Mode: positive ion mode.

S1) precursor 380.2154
187.1439,1000 C9H19N2O2+
142.1238,232
120.0807,216 C8H10N+
86.0962,184 C5H12N+
110.0718,116 C5H8N3+
143.1175,109 C7H15N2O+
101.0736,98
120.0450,92 C7H6NO+
188.1502,88
84.0455,77 C4H6NO+
169.1339,62 C9H17N2O+
84.0808,61 C5H10N+
130.0717,60
126.1278,60 C8H16N+
199.0721,52 C8H11N2O4+
130.0847,51
124.1129,50 C8H14N+
136.0718,49 C3H10N3O3+
159.0931,49
138.0637,44
163.0388,44 C9H7O3+
188.0464,42 C9H6N3O2+
225.1241,41 C11H17N2O3+
121.1012,41 C9H13+
235.1405,38
136.0538,37
213.0897,37
77.0408,35
Assignment: [M+H]+ of C19H29N3O5; a weak lead is Thr-Ile-Phe, CCC(C)C(NC(=O)C(N)C(C)O)C(=O)NC(Cc1ccccc1)C(=O)O or something close to it. It comes off at 3.5 min.
Ranked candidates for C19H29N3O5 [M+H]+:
8% Thr-Ile-Phe, CCC(C)C(NC(=O)C(N)C(C)O)C(=O)NC(Cc1ccccc1)C(=O)O
5% Ile-Thr-Phe, CCC(C)C(N)C(=O)NC(C(=O)NC(Cc1ccccc1)C(=O)O)C(C)O
4% Leu-Thr-Phe, CC(C)CC(N)C(=O)NC(C(=O)NC(Cc1ccccc1)C(=O)O)C(C)O
4% Thr-Leu-Phe, CC(C)CC(NC(=O)C(N)C(C)O)C(=O)NC(Cc1ccccc1)C(=O)O
79% none of these

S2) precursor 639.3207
263.1372,1000
295.1612,552 C10H23N4O6+
313.1760,512 C15H25N2O5+
323.1590,443 C16H23N2O5+
331.1849,351 C15H27N2O6+
279.1338,319 C14H19N2O4+
265.1533,313 C14H21N2O3+
341.1709,291 C16H25N2O6+
293.1492,285 C15H21N2O4+
116.0715,264 C5H10NO2+
236.1129,251 C9H18NO6+
120.0801,217 C8H10N+
218.1018,208 C9H16NO5+
251.1381,206 C13H19N2O3+
215.1376,189 C10H19N2O3+
187.1418,169
297.1445,157 C14H21N2O5+
264.1433,146
470.2198,138
359.1797,136
136.0778,124
440.2190,117 C26H32O6+•
296.1650,117
314.1772,112
129.1040,106
202.0811,103 C7H12N3O4+
200.0900,100
204.1321,99
Assignment: Best ion formula, uncertain: C30H47N4O11+. It comes off at 3.5 min.
Ranked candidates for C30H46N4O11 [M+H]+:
14% CC(C)CC(NC(=O)C(NCC(=O)C(O)C(O)C(O)CO)C(C)O)C(=O)NC(Cc1ccccc1)C(=O)N1CCCC1C(=O)O (in silico)
86% none of these

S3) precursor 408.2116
120.0802,1000 C8H10N+
86.0990,474
231.1130,458 C13H15N2O2+
166.0847,372
230.1268,252
159.0921,239 C10H11N2+
84.0471,204
110.0725,195
187.0824,172
197.1275,162 C10H17N2O2+
136.0737,160
215.1405,149 C10H19N2O3+
217.0829,141 C8H13N2O5+
84.0807,124 C5H10N+
216.1378,124 C14H18NO+
129.0993,123
277.1222,114 C19H17O2+
273.1572,112
102.0571,109
183.1160,108 C14H15+
115.0582,107
186.0954,105
198.1076,105 C5H16N3O5+
251.1490,103 C11H23O6+
253.0954,100
248.1371,98
232.1118,96 C17H14N+
173.0913,94 C7H13N2O3+
Assignment: [M+H]+ of C20H29N3O6; a weak lead is Glu-Leu-Phe, CC(C)CC(NC(=O)C(N)CCC(=O)O)C(=O)NC(Cc1ccccc1)C(=O)O or something close to it. It comes off at 3.5 min.
Ranked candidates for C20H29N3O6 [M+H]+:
8% Glu-Ile-Phe, CCC(C)C(NC(=O)C(N)CCC(=O)O)C(=O)NC(Cc1ccccc1)C(=O)O
7% Glu-Leu-Phe, CC(C)CC(NC(=O)C(N)CCC(=O)O)C(=O)NC(Cc1ccccc1)C(=O)O
5% Glu-Phe-Ile, CCC(C)C(NC(=O)C(Cc1ccccc1)NC(=O)C(N)CCC(=O)O)C(=O)O
4% Glu-Phe-Leu, CC(C)CC(NC(=O)C(Cc1ccccc1)NC(=O)C(N)CCC(=O)O)C(=O)O
76% none of these

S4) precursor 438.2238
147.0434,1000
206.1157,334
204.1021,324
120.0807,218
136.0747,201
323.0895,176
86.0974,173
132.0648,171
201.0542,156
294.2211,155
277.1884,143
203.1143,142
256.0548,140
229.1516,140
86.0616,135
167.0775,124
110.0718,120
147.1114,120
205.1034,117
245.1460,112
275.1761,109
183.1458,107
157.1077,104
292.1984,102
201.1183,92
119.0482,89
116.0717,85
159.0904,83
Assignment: Low-mass fragments fit 157.1077 C6H13N4O+, 132.0648 C5H10NO3+, 120.0807 C8H10N+, 116.0717 C5H10NO2+, 86.0974 C5H12N+. No confident formula. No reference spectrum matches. It comes off at 3.6 min.

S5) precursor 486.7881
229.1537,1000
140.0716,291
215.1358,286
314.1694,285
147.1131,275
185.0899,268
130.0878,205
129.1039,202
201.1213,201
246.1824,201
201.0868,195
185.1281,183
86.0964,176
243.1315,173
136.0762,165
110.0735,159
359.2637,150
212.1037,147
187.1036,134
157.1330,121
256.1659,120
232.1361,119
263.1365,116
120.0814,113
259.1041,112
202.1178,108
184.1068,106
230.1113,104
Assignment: Low-mass fragments fit 140.0716 C7H10NO2+, 136.0762 C8H10NO+, 120.0814 C8H10N+, 86.0964 C5H12N+. No confident formula. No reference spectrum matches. It comes off at 3.6 min.

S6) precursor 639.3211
263.1375,1000 C14H19N2O3+
295.1639,561 C15H23N2O4+
236.1121,404 C9H18NO6+
313.1744,391 C15H25N2O5+
279.1328,304 C14H19N2O4+
293.1500,303 C15H21N2O4+
331.1850,302 C15H27N2O6+
341.1694,301 C16H25N2O6+
323.1579,280
265.1499,278 C9H21N4O5+
120.0823,236
349.1944,220 C27H25+
377.1891,183 C11H29N4O10+
215.1358,176
116.0698,169 C5H10NO2+
136.0739,164
218.1018,161 C9H16NO5+
440.2161,141 C21H32N2O8+•
251.1386,139 C13H19N2O3+
359.1743,138 C20H25NO5+•
297.1452,136 C14H21N2O5+
470.2294,130 C27H34O7+•
264.1385,129
296.1665,118
187.1437,114 C9H19N2O2+
197.1306,113
243.1320,108
269.1445,104 C8H21N4O6+
Assignment: Best ion formula, uncertain: C30H47N4O11+. It comes off at 3.6 min.
Ranked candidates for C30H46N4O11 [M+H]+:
14% CC(C)CC(NC(=O)C(NCC(=O)C(O)C(O)C(O)CO)C(C)O)C(=O)NC(Cc1ccccc1)C(=O)N1CCCC1C(=O)O (in silico)
86% none of these

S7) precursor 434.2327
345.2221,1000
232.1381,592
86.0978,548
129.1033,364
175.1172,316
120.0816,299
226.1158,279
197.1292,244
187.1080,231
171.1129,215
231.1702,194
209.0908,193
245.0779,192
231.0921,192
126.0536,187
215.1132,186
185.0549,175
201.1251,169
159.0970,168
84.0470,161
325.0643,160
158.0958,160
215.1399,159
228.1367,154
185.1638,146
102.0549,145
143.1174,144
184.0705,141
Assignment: Low-mass fragments fit 158.0958 C11H12N+, 129.1033 C6H13N2O+, 120.0816 C8H10N+, 102.0549 C4H8NO2+. No confident formula. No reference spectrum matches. It comes off at 3.6 min.

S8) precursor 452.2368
146.0812,1000 C6H12NO3+
100.0768,554
120.0809,201 C8H10N+
175.1162,173
259.1637,163 C12H23N2O4+
147.0839,122
213.1587,105 C11H21N2O2+
143.1151,97
156.0664,84 C7H10NO3+
172.0745,82
217.0892,76
86.0978,70
130.0647,69 C9H8N+
241.1526,68
200.0647,67
129.1028,66 C6H13N2O+
288.1995,65
130.0857,58 C6H12NO2+
245.0763,56 C9H13N2O6+
146.0471,53
136.0772,53
82.0677,50
158.0918,46 C6H12N3O2+
197.1309,46
166.0839,46
121.0834,42
175.0896,42
179.1212,40
Assignment: Best ion formula, uncertain: C22H34N3O7+. This scan alone may not settle the call. It comes off at 3.6 min.

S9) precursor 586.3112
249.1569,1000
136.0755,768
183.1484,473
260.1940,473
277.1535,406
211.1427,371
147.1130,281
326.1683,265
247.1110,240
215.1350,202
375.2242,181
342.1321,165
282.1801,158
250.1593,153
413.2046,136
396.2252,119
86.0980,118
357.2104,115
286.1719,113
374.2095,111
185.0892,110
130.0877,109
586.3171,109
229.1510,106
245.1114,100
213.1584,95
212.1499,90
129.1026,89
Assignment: Low-mass fragments fit 129.1026 C6H13N2O+. No confident formula. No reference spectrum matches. It comes off at 3.6 min.

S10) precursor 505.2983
229.1532,1000 C11H21N2O3+
136.0754,406 C8H10NO+
249.1597,113 C14H21N2O2+
230.1561,112
183.1488,61 C10H19N2O+
86.0988,54
132.1034,45
120.0811,40 C8H10N+
195.0891,36
243.1307,34
231.1495,34
217.1349,33
169.1329,33
110.0712,31
137.0799,31
226.1205,31
277.1508,30
215.1377,29
188.0703,27
250.1646,26
201.1229,25
159.0888,25
218.1367,23
197.1269,22
130.0655,21
185.1673,21
227.1046,21
187.1067,20
Assignment: [M+H]+ of C26H40N4O6; a weak lead is CCC(C)C(NC(=O)C1CCCN1C(=O)C(NC(=O)C(N)Cc1ccc(O)cc1)C(C)CC)C(=O)O or something close to it. It comes off at 3.7 min.
Ranked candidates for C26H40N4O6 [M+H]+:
38% CCC(C)C(NC(=O)C1CCCN1C(=O)C(NC(=O)C(N)Cc1ccc(O)cc1)C(C)CC)C(=O)O
3% CCC(C)C(NC(=O)C1CCCN1C(=O)C(CC(C)C)NC(=O)C(N)Cc1ccc(O)cc1)C(=O)O (in silico)
3% CCC(C)C(NC(=O)C(N)Cc1ccc(O)cc1)C(=O)N1CCCC1C(=O)NC(CC(C)C)C(=O)O (in silico)
56% none of these

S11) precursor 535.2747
245.1488,1000 C11H21N2O4+
120.0809,556 C8H10N+
263.1385,413 C14H19N2O3+
273.1447,330 C12H21N2O5+
116.0720,327
136.0763,278 C8H10NO+
86.0989,270
132.0651,259 C5H10NO3+
246.1547,154
130.0884,128
201.1216,114
264.1385,113 C18H18NO+
215.1374,111
129.1000,109
183.1495,102 C10H19N2O+
187.1459,101
110.0721,97 C5H8N3+
102.0562,96
173.1257,93
199.1799,89 C11H23N2O+
231.1174,84 C18H15+
171.1087,83
185.1637,82 C10H21N2O+
199.1474,81 C15H19+
259.0908,81 C10H15N2O6+
181.0924,80 C4H13N4O4+
235.1138,75
159.0957,74
Assignment: Best ion formula, uncertain: C26H39N4O8+. It comes off at 3.7 min.

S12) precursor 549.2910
146.0808,1000 C6H12NO3+
259.1648,682 C12H23N2O4+
287.1571,323 C8H23N4O7+
263.1375,309 C14H19N2O3+
120.0813,228 C8H10N+
116.0708,224 C5H10NO2+
100.0760,160 C5H10NO+
260.1670,88
201.1207,73
86.0982,72
147.0838,64
136.0731,60
241.1547,56 C12H21N2O3+
239.1734,53
130.0663,46
264.1381,45
269.1453,40 C8H21N4O6+
286.1499,40
166.0500,37
173.0903,37
121.0856,37
288.1565,36
243.1324,35
130.0870,34
213.1575,34
200.1375,33
235.1073,33
269.1092,33
Assignment: Best ion formula, uncertain: C27H41N4O8+. It comes off at 3.7 min.

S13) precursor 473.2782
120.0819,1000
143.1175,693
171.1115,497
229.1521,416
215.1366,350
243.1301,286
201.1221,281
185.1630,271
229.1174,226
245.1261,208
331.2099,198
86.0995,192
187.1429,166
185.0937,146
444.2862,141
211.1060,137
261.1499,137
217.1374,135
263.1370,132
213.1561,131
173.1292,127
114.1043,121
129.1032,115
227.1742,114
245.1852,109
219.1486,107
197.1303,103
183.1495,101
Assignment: Low-mass fragments fit 129.1032 C6H13N2O+. No confident formula. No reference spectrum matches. It comes off at 3.7 min.

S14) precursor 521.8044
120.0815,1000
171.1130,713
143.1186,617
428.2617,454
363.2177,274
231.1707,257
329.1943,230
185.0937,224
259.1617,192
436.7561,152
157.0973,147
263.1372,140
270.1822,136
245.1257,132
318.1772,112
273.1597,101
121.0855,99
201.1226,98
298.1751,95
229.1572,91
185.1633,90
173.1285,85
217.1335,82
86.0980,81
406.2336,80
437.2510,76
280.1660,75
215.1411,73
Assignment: Low-mass fragments fit 143.1186 C7H15N2O+, 120.0815 C8H10N+. No confident formula. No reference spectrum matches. It comes off at 3.8 min.

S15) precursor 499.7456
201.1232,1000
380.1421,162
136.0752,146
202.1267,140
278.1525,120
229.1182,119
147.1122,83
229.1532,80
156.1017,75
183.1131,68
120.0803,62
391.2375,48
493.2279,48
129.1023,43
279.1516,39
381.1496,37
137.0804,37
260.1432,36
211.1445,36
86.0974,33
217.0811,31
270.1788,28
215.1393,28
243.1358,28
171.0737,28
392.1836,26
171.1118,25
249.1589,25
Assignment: Low-mass fragments fit 147.1122 C6H15N2O2+, 120.0803 C8H10N+. No confident formula. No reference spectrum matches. It comes off at 3.8 min.

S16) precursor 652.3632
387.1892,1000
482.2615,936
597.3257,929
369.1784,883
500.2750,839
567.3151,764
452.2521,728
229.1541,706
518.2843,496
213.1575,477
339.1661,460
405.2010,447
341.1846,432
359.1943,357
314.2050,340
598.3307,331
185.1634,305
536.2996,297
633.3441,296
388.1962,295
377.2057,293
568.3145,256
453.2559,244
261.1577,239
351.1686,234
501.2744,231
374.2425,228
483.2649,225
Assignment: Best ion formula, uncertain: C32H51N4O10+. The selected precursor is its M+1 isotope peak. It comes off at 3.9 min.

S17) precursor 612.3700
157.1334,1000 C8H17N2O+
242.1489,808 C11H20N3O3+
327.2371,577
185.1285,492 C9H17N2O2+
355.2326,479
454.2991,365 C17H40N7O7+
270.1797,312
341.2172,234
243.1518,162
426.3065,159
455.3045,137
431.2604,122 C18H35N6O6+
171.1123,112 C8H15N2O2+
318.1805,104 C17H24N3O3+
383.2692,104 C24H35N2O2+
356.2344,100
567.3818,94
143.1179,89 C7H15N2O+
205.0980,86 C11H13N2O2+
229.1529,86
86.0997,83
213.1591,81 C11H21N2O2+
328.2426,75
454.2310,73
120.0807,73 C8H10N+
185.1646,68 C10H21N2O+
427.3066,66
160.0788,61
Assignment: Best ion formula, uncertain: C28H50N7O8+. This scan alone may not settle the call. It comes off at 4.0 min.

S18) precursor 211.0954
105.0336,1000 C7H5O+ benzoyl
77.0394,250 C6H5+ phenyl
149.0584,135
106.0376,64
123.0718,47
178.0763,40
Assignment: Likely 2-(2-Hydroxyethoxy)ethyl benzoate, O=C(OCCOCCO)c1ccccc1 (C11H14O4, [M+H]+). It comes off at 4.0 min.
Ranked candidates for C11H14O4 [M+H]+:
74% 2-(2-Hydroxyethoxy)ethyl benzoate, O=C(OCCOCCO)c1ccccc1
26% none of these

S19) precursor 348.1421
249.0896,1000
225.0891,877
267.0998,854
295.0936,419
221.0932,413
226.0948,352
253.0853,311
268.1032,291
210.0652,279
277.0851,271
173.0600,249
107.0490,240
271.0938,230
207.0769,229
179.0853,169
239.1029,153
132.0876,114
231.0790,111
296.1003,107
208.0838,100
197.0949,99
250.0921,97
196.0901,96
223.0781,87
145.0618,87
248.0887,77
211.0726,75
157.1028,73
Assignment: Composition C18H22NO6+; not identified further. This scan alone may not settle the call. It comes off at 4.1 min.

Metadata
Sample origin: Mus musculus
MS platform: maXis 4G
Study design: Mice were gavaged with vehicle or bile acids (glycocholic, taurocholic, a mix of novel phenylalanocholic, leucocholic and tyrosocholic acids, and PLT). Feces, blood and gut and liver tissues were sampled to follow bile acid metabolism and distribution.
Treatment: glycocholic acid gavage
Extract: methanol-water (7:3)
Material: caecum
Dataset: Bile acids gavage experiment
